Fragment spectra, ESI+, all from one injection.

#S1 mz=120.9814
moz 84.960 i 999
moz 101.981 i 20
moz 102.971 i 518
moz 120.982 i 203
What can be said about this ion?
Reads as calcium adduct ion (CaCH5O4+). A better scan would help confirm this. RT = 260 s

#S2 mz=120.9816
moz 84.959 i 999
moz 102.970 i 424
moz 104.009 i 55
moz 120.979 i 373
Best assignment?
Reads as inorganic or metal-containing ion. A better scan would help confirm this. RT = 246 s

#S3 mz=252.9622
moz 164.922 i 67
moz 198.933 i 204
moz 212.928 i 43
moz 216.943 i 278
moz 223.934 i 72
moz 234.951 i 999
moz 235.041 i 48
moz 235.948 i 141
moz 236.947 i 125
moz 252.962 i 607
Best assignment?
Reads as inorganic or metal-containing ion. RT = 299 s

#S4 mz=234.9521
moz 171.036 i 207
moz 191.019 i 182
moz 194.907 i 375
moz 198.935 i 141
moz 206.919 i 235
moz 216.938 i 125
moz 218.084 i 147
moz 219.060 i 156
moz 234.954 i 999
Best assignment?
Reads as inorganic or metal-containing ion. A better scan would help confirm this. RT = 252 s

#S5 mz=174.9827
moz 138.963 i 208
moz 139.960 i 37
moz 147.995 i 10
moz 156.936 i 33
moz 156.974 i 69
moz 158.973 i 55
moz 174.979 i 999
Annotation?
Reads as inorganic or metal-containing ion. A better scan would help confirm this. RT = 245 s

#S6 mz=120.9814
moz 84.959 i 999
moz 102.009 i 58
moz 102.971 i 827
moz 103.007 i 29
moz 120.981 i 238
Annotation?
Reads as inorganic or metal-containing ion. A better scan would help confirm this. RT = 261 s

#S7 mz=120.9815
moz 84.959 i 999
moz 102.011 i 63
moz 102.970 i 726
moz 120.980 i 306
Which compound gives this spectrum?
Reads as inorganic or metal-containing ion. A better scan would help confirm this. RT = 270 s

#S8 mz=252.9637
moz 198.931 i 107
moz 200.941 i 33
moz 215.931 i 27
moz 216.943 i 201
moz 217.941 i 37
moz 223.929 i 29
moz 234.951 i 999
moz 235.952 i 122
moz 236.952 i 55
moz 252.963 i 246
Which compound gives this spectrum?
Reads as inorganic or metal-containing ion. RT = 246 s

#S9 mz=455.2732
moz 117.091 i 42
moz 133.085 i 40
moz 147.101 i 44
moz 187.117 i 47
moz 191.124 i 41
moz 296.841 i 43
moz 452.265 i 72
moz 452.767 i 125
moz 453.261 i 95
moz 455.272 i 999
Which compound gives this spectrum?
No confident match or formula. RT = 279 s

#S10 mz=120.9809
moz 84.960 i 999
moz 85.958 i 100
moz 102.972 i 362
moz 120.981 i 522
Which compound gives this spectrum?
Reads as inorganic or metal-containing ion. A better scan would help confirm this. RT = 249 s

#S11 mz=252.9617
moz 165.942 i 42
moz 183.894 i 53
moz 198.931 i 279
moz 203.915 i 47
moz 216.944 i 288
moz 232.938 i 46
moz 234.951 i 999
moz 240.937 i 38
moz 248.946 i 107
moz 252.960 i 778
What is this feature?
Reads as inorganic or metal-containing ion. RT = 290 s

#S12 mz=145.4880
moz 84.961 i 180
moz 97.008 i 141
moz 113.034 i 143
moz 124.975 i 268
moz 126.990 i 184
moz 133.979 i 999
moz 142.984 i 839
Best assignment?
Reads as inorganic or metal-containing ion. RT = 251 s

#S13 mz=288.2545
moz 88.077 i 148 annotation C4H10NO+
moz 106.087 i 38 annotation C4H12NO2+
moz 165.129 i 24
moz 202.106 i 25
moz 217.109 i 26
moz 227.200 i 412 annotation C14H27O2+ loss of C2H7NO
moz 228.204 i 52
moz 234.883 i 23
moz 251.930 i 24
moz 288.252 i 999 annotation precursor
What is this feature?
Likely Lauryl diethanolamide, CCCCCCCCCCCC(=O)N(CCO)CCO or a close isomer (C16H33NO3, [M+H]+). Likely class: Fatty Acyls. A better scan would help confirm this. RT = 290 s.
Candidates for C16H33NO3 [M+H]+, with the chance of each: Lauryl diethanolamide, CCCCCCCCCCCC(=O)N(CCO)CCO (0.35); not listed (0.65)

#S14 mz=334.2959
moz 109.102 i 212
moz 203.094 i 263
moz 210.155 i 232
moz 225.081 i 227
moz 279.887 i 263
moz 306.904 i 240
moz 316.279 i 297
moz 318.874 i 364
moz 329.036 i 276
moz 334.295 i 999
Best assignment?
Tentative composition C18H40NO4+. A better scan would help confirm this. Much of the strong signal is not assigned to this ion. RT = 290 s

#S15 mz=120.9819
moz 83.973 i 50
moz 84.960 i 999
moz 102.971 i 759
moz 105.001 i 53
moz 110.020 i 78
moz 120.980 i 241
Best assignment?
Reads as inorganic or metal-containing ion. A better scan would help confirm this. RT = 273 s

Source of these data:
Source: Homo sapiens
Acquired on: maXis
This injection: method: C18 reverse phase, ESI positive, maXis; material: facial skin swab; clinical group: healthy; extract: ethanol-water 1:1
Data set: Shiseido skin samples
Tags: skin, beauty products
